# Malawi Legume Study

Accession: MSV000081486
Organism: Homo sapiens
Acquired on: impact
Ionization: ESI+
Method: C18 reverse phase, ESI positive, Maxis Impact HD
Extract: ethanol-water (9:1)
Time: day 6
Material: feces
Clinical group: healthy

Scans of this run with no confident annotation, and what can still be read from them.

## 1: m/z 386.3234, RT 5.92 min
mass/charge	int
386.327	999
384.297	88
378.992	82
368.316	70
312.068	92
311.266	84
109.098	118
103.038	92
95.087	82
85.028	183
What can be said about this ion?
Tentative composition C22H44NO4+. A better scan would help confirm this.

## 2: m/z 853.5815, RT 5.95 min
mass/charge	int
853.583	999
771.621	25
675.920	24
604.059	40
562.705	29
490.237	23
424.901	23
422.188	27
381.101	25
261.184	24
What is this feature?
Tentative composition C42H86NaO15+. Another ion of the same compound would help confirm this.

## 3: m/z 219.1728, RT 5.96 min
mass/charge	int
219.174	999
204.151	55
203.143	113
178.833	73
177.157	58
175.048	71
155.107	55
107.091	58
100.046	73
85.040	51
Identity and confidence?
Tentative composition C15H23O+. A better scan would help confirm this.

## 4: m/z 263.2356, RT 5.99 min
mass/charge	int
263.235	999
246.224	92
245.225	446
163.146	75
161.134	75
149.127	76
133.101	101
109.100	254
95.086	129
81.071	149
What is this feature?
A weak lead: FA 18:2, C18H32O2, [M+H-H2O]+.
Fragment ions: 81.071 C6H9+ | 95.086 C7H11+ | 133.101 C10H13+ | 245.225 C18H29+ (H2O lost) | 263.235 C18H31O+ precursor

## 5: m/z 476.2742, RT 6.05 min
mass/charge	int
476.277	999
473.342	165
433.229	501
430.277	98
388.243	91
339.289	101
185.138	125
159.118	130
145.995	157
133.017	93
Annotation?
Composition C21H44NNaO7P+; not identified further. A better scan would help confirm this.

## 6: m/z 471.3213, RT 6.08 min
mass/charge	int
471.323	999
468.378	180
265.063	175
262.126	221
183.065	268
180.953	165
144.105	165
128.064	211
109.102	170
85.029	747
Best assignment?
By mass alone: 109.102 C8H13+, 85.029 C4H5O2+.

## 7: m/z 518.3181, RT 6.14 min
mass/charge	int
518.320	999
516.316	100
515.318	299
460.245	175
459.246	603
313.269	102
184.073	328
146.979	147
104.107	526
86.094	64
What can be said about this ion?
Probably LPC 16:0, C24H50NO7P, as [M+Na]+. A better scan would help confirm this.
Fragment ions: 104.107 C5H14NO+ | 459.246 C21H41NaO7P+ (C3H9N lost) | 460.245 C20H40NNaO7P+ (C4H10 lost) | 518.320 C24H50NNaO7P+ precursor

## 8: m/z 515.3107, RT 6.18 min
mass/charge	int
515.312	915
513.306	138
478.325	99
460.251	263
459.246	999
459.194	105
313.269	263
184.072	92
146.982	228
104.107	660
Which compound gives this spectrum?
Neutral losses: C4H8 to 459.246. By mass alone: 104.107 C5H14NO+.

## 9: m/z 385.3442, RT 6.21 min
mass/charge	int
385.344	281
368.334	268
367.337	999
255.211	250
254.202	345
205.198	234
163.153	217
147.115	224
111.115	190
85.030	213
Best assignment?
Composition C27H45O+; not identified further. A better scan would help confirm this.

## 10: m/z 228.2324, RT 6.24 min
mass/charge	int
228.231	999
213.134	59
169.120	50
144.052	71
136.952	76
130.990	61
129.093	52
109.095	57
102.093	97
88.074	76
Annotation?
C14H30NO+; most likely C14H29NO as [M+H]+. No structure assigned.

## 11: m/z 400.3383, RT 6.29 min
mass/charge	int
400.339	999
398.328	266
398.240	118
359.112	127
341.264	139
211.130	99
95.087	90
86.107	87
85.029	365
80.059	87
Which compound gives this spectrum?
Neutral losses: C3H9N to 341.264. By mass alone: 85.029 C4H5O2+.

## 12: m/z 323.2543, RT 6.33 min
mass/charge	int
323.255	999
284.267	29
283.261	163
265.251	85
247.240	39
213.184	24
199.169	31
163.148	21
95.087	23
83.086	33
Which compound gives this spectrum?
Tentative composition C18H36NaO3+.
Fragment ions: 83.086 C6H11+ | 163.148 C12H19+ | 199.169 C12H23O2+ | 213.184 C13H25O2+ | 283.261 C18H35O2+ (HNaO lost) | 323.255 C18H36NaO3+ precursor

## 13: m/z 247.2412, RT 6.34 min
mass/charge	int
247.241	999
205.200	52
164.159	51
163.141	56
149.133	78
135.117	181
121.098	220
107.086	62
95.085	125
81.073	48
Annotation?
Composition C18H31+; not identified further. A better scan would help confirm this.

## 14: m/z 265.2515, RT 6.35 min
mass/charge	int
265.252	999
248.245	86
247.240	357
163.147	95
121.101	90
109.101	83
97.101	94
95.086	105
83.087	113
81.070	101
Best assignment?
Composition C18H33O+; not identified further. Likely class: Fatty Acyls.
Fragment ions: 81.070 C6H9+ | 83.087 C6H11+ | 95.086 C7H11+ | 97.101 C7H13+ | 109.101 C8H13+ | 121.101 C9H13+ | 163.147 C12H19+ | 265.252 C18H33O+ precursor

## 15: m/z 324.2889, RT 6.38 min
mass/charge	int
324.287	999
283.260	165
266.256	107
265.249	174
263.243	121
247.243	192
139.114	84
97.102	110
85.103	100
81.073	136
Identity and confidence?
By mass alone: 97.102 C7H13+.
